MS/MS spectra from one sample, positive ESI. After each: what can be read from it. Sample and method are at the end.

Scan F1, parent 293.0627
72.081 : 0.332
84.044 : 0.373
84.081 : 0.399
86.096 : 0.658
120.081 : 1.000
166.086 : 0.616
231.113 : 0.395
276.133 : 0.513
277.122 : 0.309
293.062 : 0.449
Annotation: By mass alone: 86.096 C5H12N+, 84.081 C5H10N+, 84.044 C4H6NO+, 72.081 C4H10N+. Commonly read as 86.096 (leucine or isoleucine immonium), 84.081 (lysine or pipecolate immonium), 84.044 (glutamate or glutamine fragment), though other structures fit. Retention 1.0 min.

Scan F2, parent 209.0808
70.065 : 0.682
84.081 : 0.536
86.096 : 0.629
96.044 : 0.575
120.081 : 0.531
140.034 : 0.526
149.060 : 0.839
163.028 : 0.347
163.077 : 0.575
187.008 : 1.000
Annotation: Mass differences fit C2H4O2 to 149.060. By mass alone: 140.034 C6H6NO3+, 70.065 C4H8N+. Commonly read as 70.065 (proline immonium), though other structures fit. Retention 1.2 min.

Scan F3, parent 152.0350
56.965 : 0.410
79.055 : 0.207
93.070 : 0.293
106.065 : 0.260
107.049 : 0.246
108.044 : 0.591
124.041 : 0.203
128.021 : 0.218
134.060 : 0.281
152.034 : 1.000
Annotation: Mass differences fit CO to 124.041, CO2 to 108.044. By mass alone: 124.041 C6H6NO2+. Retention 1.4 min.

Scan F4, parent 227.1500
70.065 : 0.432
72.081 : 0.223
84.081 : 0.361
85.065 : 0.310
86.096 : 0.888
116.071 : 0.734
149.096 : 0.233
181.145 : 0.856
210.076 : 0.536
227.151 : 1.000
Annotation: Ion formula probably C10H19N4O2+. (p = 0.69). Retention 1.5 min.
Peak assignments: 227.151 C10H19N4O2+ precursor; 181.145 C9H17N4+ (CH2O2 lost); 116.071 C5H10NO2+ (C5H9N3 lost); 86.096 C5H12N+ (C5H7N3O2 lost); 85.065 C5H9O+ (C5H10N4O lost); 84.081 C5H10N+ (C5H9N3O2 lost); 72.081 C4H10N+ (C6H9N3O2 lost); 70.065 C4H8N+ (C6H11N3O2 lost)

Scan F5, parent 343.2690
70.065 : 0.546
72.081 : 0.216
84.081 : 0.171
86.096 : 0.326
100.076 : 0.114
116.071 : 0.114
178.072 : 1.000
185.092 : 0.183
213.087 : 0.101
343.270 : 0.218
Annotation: By mass alone: 116.071 C5H10NO2+, 86.096 C5H12N+, 84.081 C5H10N+, 72.081 C4H10N+, 70.065 C4H8N+. Commonly read as 86.096 (leucine or isoleucine immonium), 84.081 (lysine or pipecolate immonium), 70.065 (proline immonium), though other structures fit. Formula candidates: C17H35N4O3+ (score 0.10, explains 89%). Retention 1.6 min.

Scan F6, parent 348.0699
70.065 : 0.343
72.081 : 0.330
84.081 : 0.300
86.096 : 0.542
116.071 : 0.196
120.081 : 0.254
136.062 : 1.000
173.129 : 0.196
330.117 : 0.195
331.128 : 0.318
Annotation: Tentatively adenosine 5'-monophosphate, Nc1ncnc2c1ncn2C1OC(COP(=O)(O)O)C(O)C1O (C10H14N5O7P, [M+H]+). This scan alone may not settle the call. (p = 0.69). Retention 1.9 min.
Structure candidates for C10H14N5O7P [M+H]+, most likely first: 0.69 adenosine 5'-monophosphate, Nc1ncnc2c1ncn2C1OC(COP(=O)(O)O)C(O)C1O; 0.03 2'-Adenylic acid, Nc1ncnc2c1ncn2C1OC(CO)C(O)C1OP(=O)(O)O; 0.28 other
Peak assignments: 136.062 C5H6N5+; 120.081 C8H10N+; 116.071 C5H10NO2+; 86.096 C5H12N+; 84.081 C5H10N+; 72.081 C4H10N+; 70.065 C4H8N+

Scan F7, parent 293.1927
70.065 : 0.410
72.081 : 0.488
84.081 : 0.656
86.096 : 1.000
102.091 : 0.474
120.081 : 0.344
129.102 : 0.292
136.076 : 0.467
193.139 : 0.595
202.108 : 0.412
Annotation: By mass alone: 86.096 C5H12N+, 84.081 C5H10N+, 72.081 C4H10N+, 70.065 C4H8N+. Commonly read as 86.096 (leucine or isoleucine immonium), 84.081 (lysine or pipecolate immonium), 70.065 (proline immonium), though other structures fit. Retention 1.9 min.

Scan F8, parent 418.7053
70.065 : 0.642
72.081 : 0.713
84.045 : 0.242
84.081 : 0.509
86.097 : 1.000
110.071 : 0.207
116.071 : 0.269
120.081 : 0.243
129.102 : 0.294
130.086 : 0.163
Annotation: By mass alone: 120.081 C8H10N+, 116.071 C5H10NO2+, 86.097 C5H12N+, 84.081 C5H10N+, 84.045 C4H6NO+, 72.081 C4H10N+, 70.065 C4H8N+. Commonly read as 120.081 (phenylalanine immonium), 86.097 (leucine or isoleucine immonium), 84.081 (lysine or pipecolate immonium), though other structures fit. Retention 2.0 min.

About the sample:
Organism or sample type: Mus musculus
MS platform: Q-Exactive
Preparation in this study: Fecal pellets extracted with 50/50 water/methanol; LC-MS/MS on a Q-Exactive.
Cage: 8
Setting: On counter
Time: collection 1
Material: feces
Extract: 50/50 water/methanol
Latitude and longitude as deposited: 32.84 N, 117.26 W
Medium: high-fat diet
Treatment: room air control
Genotype: LDLR knockout
Dose: 6 weeks
Data set: Mouse Fecal Metabolites
